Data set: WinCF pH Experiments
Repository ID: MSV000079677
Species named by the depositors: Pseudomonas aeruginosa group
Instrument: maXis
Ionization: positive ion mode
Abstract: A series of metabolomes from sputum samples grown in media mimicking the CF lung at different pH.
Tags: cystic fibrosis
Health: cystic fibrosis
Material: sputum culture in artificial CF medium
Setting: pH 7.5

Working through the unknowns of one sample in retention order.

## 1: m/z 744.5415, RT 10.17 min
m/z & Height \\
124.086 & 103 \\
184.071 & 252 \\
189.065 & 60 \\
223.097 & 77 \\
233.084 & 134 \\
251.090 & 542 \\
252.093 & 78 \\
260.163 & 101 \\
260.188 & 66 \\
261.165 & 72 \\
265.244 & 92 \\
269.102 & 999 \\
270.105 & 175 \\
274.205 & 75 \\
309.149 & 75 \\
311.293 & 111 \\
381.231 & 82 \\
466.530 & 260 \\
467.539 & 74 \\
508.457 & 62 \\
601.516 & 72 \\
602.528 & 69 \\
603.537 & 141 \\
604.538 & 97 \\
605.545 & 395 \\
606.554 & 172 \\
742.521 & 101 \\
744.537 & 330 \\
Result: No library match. Formula: undetermined. By mass alone: 124.086 C6H10N3+.

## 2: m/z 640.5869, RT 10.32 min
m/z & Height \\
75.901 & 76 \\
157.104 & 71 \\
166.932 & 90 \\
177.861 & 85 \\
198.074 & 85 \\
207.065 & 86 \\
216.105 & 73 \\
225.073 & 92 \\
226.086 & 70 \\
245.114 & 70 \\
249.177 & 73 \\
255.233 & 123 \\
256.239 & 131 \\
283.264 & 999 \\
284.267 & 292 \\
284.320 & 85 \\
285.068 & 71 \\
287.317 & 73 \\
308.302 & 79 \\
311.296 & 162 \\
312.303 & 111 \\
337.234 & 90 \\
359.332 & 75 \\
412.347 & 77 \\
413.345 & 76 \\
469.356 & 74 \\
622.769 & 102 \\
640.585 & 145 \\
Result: Tentative composition C39H78NO5+.
Annotated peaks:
- m/z 255.233 C16H31O2+
- m/z 283.264 C18H35O2+
- m/z 640.585 precursor

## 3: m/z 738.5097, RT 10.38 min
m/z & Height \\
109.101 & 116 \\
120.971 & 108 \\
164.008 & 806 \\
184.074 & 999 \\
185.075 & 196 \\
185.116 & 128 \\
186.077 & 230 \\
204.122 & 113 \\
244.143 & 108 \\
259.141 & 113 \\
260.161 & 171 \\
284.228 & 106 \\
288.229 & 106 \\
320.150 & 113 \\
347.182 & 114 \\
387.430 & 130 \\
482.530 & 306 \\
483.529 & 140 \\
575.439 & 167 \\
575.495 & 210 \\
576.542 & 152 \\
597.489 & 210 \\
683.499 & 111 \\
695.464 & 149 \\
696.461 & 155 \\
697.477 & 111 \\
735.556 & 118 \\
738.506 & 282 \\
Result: Tentative composition C41H73NO8P+. Likely class: Glycerophospholipids.
Annotated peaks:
- m/z 109.101 C8H13+
- m/z 204.122 C9H18NO4+
- m/z 320.150 C17H22NO5+
- m/z 347.182 C13H32O8P+
- m/z 482.530 C32H68NO+
- m/z 597.489 C39H65O4+ loss of C2H8NO4P
- m/z 683.499 C39H72O7P+ loss of C2HNO
- m/z 695.464 C39H68O8P+ loss of C2H5N
- m/z 696.461 C38H67NO8P+ loss of C3H6
- m/z 697.477 C39H70O8P+ loss of C2H3N
- m/z 738.506 precursor

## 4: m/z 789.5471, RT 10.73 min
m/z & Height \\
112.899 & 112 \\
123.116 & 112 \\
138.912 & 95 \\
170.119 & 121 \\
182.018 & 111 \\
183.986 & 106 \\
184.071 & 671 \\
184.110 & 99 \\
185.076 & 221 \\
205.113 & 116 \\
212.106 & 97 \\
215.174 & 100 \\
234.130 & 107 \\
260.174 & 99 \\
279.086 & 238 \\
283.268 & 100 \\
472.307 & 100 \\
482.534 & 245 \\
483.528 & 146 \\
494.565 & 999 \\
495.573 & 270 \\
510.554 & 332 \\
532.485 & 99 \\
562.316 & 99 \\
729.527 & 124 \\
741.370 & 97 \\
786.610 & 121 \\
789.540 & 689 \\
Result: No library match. Formula: undetermined. Neutral losses: C2H4O2 to 729.527. By mass alone: 123.116 C9H15+.

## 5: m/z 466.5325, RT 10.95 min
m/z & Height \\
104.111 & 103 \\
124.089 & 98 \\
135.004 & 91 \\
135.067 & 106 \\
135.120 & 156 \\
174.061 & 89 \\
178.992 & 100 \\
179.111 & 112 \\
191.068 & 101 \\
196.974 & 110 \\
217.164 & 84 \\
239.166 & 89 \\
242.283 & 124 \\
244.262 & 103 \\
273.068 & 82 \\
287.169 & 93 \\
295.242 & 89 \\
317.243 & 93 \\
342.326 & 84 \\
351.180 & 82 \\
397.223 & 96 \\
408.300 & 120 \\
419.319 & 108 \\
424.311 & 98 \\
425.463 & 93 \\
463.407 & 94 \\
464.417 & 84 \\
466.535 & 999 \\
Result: Tentative composition C32H68N+. This scan alone may not settle the call.

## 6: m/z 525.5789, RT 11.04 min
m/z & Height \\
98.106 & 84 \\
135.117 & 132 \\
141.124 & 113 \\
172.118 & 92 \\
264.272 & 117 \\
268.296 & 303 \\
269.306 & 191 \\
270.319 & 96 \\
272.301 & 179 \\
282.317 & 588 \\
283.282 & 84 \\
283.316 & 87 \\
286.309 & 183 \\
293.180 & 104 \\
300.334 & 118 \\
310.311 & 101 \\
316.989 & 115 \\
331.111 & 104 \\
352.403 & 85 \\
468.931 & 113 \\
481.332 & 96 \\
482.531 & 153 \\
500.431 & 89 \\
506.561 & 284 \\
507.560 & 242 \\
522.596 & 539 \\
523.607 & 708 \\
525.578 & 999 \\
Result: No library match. Formula: undetermined. By mass alone: 172.118 C6H14N5O+, 135.117 C10H15+.

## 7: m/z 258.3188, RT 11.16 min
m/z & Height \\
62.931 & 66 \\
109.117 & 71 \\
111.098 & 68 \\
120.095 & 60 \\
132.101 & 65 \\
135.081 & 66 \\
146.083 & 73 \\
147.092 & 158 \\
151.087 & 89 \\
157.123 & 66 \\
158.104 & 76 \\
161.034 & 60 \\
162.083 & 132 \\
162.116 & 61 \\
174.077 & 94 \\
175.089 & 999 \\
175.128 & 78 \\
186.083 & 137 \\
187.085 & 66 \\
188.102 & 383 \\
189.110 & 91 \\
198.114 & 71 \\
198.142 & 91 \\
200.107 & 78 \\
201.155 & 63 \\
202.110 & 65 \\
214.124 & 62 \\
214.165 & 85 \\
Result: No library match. Formula: undetermined.

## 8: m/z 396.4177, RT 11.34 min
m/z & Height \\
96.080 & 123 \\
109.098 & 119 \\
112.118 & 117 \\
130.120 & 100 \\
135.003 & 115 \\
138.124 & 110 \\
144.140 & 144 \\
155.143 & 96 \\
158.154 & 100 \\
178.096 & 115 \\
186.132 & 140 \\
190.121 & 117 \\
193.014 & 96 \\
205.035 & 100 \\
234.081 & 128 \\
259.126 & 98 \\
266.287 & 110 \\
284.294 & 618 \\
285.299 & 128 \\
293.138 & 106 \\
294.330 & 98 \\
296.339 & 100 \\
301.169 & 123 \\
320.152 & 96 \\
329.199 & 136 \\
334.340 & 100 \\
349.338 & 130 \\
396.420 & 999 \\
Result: Tentative composition C26H54NO+. This scan alone may not settle the call. Some main peaks are unassigned, so the spectrum may be mixed.

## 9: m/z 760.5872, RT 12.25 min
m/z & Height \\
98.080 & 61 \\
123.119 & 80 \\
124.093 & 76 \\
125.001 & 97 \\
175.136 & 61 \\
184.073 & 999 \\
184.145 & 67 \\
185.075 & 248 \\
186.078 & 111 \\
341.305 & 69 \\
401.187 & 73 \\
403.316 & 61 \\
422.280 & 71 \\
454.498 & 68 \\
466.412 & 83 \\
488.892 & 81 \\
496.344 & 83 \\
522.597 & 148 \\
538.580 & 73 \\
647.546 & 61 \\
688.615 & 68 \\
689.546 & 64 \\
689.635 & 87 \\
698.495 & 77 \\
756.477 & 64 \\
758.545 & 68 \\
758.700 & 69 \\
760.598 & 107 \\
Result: Likely the lipid PC 34:1 (C42H82NO8P, [M+H]+).
Annotated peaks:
- m/z 184.073 C5H15NO4P+
- m/z 341.305 C21H41O3+
- m/z 454.498 C30H64NO+
- m/z 522.597 C36H76N+
- m/z 689.546 C39H78O7P+ loss of C3H5NO

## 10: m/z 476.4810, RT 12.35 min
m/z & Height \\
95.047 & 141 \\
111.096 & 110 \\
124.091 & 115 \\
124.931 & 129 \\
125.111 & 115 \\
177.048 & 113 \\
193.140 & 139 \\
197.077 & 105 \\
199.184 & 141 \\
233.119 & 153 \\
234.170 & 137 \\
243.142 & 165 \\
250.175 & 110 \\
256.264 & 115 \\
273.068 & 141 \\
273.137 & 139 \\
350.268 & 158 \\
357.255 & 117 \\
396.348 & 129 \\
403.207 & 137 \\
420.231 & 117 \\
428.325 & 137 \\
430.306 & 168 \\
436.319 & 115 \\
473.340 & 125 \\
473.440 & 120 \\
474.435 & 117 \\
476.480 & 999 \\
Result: Tentative composition C30H63NNaO+. This ion alone may not settle the call. Some main peaks are unassigned, so the spectrum may be mixed.

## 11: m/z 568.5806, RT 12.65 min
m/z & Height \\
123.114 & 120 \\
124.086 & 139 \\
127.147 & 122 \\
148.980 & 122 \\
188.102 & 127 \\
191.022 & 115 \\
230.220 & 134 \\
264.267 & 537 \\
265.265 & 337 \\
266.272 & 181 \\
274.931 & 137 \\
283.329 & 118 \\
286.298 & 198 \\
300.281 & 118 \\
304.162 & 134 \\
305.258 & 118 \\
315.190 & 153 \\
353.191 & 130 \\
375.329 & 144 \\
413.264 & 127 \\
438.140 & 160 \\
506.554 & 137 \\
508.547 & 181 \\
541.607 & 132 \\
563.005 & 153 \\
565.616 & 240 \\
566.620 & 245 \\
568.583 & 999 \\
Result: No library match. Formula: undetermined. By mass alone: 127.147 C9H19+, 124.086 C6H10N3+.

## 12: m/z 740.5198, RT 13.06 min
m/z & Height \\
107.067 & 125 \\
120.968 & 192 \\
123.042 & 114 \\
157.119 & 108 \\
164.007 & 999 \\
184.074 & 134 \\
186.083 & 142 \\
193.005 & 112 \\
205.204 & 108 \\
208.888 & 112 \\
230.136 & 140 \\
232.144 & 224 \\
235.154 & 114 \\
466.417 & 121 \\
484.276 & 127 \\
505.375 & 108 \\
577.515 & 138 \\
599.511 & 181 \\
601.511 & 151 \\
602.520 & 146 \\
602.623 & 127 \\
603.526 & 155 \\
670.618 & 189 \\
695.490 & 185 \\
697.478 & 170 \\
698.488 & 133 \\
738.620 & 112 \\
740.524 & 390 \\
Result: A weak lead: PE 34:1, C39H76NO8P, [M+Na]+.
Annotated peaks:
- m/z 120.968 C2H2O4P+
- m/z 123.042 C5H8NaO2+
- m/z 193.005 C9H6O3P+
- m/z 230.136 C9H21NNaO4+
- m/z 235.154 C11H23O5+
- m/z 599.511 C34H73NaO4P+ loss of C5H3NO4
- m/z 697.478 C37H71NaO8P+ loss of C2H5N
- m/z 740.524 precursor

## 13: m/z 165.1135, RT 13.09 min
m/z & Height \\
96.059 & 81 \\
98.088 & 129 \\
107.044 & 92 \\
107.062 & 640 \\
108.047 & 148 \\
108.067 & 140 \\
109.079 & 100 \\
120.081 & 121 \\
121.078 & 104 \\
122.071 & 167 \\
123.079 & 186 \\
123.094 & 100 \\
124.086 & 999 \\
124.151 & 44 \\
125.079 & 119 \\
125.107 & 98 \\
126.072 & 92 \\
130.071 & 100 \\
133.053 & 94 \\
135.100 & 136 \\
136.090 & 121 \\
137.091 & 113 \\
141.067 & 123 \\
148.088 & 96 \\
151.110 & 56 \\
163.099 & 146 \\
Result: Composition C8H13N4+; not identified further.

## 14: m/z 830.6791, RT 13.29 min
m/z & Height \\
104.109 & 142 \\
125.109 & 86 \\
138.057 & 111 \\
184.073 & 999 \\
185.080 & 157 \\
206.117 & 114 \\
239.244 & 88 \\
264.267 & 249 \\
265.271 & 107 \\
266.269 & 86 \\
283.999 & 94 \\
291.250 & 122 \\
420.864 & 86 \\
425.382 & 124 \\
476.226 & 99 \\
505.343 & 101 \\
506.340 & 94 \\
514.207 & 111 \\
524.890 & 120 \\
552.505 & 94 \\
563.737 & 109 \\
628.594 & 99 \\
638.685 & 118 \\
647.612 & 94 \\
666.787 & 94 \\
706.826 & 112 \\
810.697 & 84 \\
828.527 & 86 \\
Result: A weak lead: SM 42:2;O3, C47H93N2O7P, [M+H]+. What was isolated is the M+1 isotope of that ion.
